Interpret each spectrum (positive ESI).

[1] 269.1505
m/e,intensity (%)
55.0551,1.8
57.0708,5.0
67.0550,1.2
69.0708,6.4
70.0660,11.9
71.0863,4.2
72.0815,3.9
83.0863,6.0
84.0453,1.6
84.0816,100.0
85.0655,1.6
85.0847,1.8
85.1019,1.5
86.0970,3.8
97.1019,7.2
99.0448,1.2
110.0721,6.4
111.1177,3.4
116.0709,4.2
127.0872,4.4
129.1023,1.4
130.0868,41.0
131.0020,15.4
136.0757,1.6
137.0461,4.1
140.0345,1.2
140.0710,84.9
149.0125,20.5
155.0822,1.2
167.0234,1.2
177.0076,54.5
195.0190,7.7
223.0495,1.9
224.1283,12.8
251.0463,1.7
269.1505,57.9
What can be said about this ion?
Likely formula C13H20N2O4 ([M+H]+, ion C13H21N2O4+). Retention time: 6.5 min.
Annotated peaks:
- 57.0708 = C4H9+
- 69.0708 = C5H9+
- 70.0660 = C4H8N+
- 71.0863 = C5H11+
- 83.0863 = C6H11+
- 84.0816 = C5H10N+
- 97.1019 = C7H13+
- 116.0709 = C5H10NO2+
- 127.0872 = C6H11N2O+
- 130.0868 = C6H12NO2+
- 140.0710 = C7H10NO2+
- 224.1283 = C12H18NO3+
- 269.1505 = C13H21N2O4+ (precursor)

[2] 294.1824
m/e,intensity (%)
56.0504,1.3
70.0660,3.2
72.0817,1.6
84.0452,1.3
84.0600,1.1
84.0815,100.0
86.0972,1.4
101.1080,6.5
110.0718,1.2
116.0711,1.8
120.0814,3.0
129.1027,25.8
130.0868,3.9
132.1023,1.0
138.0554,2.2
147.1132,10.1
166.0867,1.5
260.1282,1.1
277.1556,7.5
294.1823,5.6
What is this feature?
Tentatively Lysylphenylalanine, NCCCCC(N)C(=O)NC(Cc1ccccc1)C(=O)O or a related isomer (C15H23N3O3, [M+H]+). Retention time: 6.5 min.
Annotated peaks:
- 84.0815 = C5H10N+
- 101.1080 = C5H13N2+
- 129.1027 = C6H13N2O+
- 147.1132 = C6H15N2O2+
- 277.1556 = C15H21N2O3+
- 294.1823 = C15H24N3O3+ (precursor)
Ranked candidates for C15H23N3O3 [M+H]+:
- Lysylphenylalanine, NCCCCC(N)C(=O)NC(Cc1ccccc1)C(=O)O (0.59)
- phenylalanyllysine, NCCCCC(NC(=O)C(N)Cc1ccccc1)C(=O)O (0.06)
- something else (0.35)

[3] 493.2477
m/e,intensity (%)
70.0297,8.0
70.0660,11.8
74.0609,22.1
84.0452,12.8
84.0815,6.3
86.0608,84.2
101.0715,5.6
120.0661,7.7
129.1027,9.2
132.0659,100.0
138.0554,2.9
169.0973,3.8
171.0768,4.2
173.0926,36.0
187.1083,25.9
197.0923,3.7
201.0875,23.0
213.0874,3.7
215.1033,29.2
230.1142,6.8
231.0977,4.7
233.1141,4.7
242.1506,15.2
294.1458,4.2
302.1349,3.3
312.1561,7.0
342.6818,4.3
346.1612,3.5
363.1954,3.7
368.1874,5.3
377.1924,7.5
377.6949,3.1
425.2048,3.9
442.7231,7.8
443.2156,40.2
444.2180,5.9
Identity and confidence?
Fragments with one fitting formula: 173.0926 C7H13N2O3+, 132.0659 C5H10NO3+, 120.0661 C4H10NO3+, 101.0715 C4H9N2O+, 86.0608 C4H8NO+, 84.0815 C5H10N+, 84.0452 C4H6NO+, 74.0609 C3H8NO+, 70.0660 C4H8N+, 70.0297 C3H4NO+. Formula: undetermined. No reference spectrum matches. Retention time: 6.5 min.

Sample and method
Source: Mus musculus
Mass spectrometer: Q-Exactive
Study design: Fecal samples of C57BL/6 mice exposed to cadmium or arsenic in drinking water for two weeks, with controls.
This injection: method: nanoLC Q-Exactive positive DDA; strain: C57BL/6; medium: drinking water; time: 2 weeks exposure; material: feces
Project: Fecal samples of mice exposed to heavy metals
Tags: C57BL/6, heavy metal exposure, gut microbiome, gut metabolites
